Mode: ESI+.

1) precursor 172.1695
81.070 (0.02) "C6H9+"
83.086 (0.02) "C6H11+"
88.076 (0.20) "C4H10NO+"
89.071 (0.04)
95.086 (0.02) "C7H11+"
97.066 (0.01)
102.092 (0.12) "C5H12NO+"
109.101 (0.04) "C8H13+"
116.107 (0.03) "C6H14NO+"
131.085 (0.06)
145.101 (0.02)
148.977 (0.02)
150.014 (0.02)
172.169 (1.00) "C10H22NO+ precursor"
Call: Tentative composition C10H22NO+. The call may need more than this one scan. Retention time: 270 s.
Ranked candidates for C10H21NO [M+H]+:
Decanamide, CCCCCCCCCC(N)=O, p=0.13
other, p=0.87

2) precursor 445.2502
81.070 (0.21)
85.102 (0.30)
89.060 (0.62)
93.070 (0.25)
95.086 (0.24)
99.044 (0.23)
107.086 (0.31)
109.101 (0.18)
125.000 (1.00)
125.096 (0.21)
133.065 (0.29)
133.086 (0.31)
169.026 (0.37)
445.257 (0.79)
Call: Fragments with one fitting formula: 109.101 C8H13+, 107.086 C8H11+, 99.044 C5H7O2+, 95.086 C7H11+, 93.070 C7H9+, 89.060 C4H9O2+, 85.102 C6H13+, 81.070 C6H9+. Retention time: 270 s.

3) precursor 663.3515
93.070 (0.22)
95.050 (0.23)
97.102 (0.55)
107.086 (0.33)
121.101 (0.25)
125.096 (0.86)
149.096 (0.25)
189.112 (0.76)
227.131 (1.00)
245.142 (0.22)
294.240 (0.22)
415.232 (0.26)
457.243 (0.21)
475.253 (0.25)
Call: Fragments with one fitting formula: 107.086 C8H11+, 97.102 C7H13+, 95.050 C6H7O+, 93.070 C7H9+. Retention time: 271 s.

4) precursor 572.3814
81.070 (0.14) "C6H9+"
95.050 (0.14) "C6H7O+"
95.086 (0.14) "C7H11+"
97.102 (0.13) "C7H13+"
107.086 (0.24) "C8H11+"
109.065 (0.14) "C7H9O+"
109.101 (0.14) "C8H13+"
125.096 (0.34)
143.107 (0.16) "C8H15O2+"
227.127 (0.19) "C12H19O4+"
240.232 (0.32) "C15H30NO+"
272.258 (1.00) "C16H34NO2+"
273.262 (0.17)
301.285 (0.15)
Call: Tentative composition C30H54NO9+. The call may need more than this one scan. Retention time: 271 s.

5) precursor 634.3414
97.101 (0.23) "C7H13+"
107.086 (0.16) "C8H11+"
125.096 (0.43)
139.075 (0.40) "C8H11O2+"
167.070 (0.28) "C9H11O3+"
189.112 (0.43) "C9H17O4+"
213.112 (0.13) "C11H17O4+"
227.127 (1.00) "C12H19O4+"
245.137 (0.18)
294.240 (0.15)
397.222 (0.15) "C21H33O7+"
411.199 (0.23)
415.232 (0.30) "C21H35O8+"
581.292 (0.17)
Call: Tentative composition C30H52NO13+. Retention time: 271 s.

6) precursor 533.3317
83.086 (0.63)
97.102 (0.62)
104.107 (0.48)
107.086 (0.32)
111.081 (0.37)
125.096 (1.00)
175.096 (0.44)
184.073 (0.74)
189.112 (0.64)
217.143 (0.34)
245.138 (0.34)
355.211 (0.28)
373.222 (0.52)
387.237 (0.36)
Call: Fragments with one fitting formula: 111.081 C7H11O+, 107.086 C8H11+, 104.107 C5H14NO+, 97.102 C7H13+, 83.086 C6H11+. Retention time: 271 s.

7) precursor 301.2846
95.086 (0.03)
109.101 (0.02)
240.232 (1.00) "C15H30NO+"
241.235 (0.20)
301.284 (0.12) "C17H37N2O2+ precursor"
Call: Likely lauramidopropyl dimethylamine oxide, CCCCCCCCCCCC(=O)NCCC[N+](C)(C)[O-] or a close isomer (C17H36N2O2, [M+H]+). Likely class: Fatty Acyls. Retention time: 272 s.
Ranked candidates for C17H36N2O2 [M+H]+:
lauramidopropyl dimethylamine oxide, CCCCCCCCCCCC(=O)NCCC[N+](C)(C)[O-], p=0.76
other, p=0.24

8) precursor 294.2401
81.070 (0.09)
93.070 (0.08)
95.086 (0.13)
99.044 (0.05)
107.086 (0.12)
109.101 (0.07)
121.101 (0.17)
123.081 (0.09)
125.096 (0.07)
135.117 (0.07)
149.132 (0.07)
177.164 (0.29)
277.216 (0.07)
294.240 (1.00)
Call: Fragments with one fitting formula: 93.070 C7H9+, 81.070 C6H9+. Retention time: 272 s.

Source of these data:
Source given for the study: environmental samples
MS platform: Q-Exactive
Preparation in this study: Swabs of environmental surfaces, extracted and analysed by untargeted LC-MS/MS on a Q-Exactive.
Setting: human habitat
Material: environmental swab
Dataset: MS Human Habitat Group 2
Keywords: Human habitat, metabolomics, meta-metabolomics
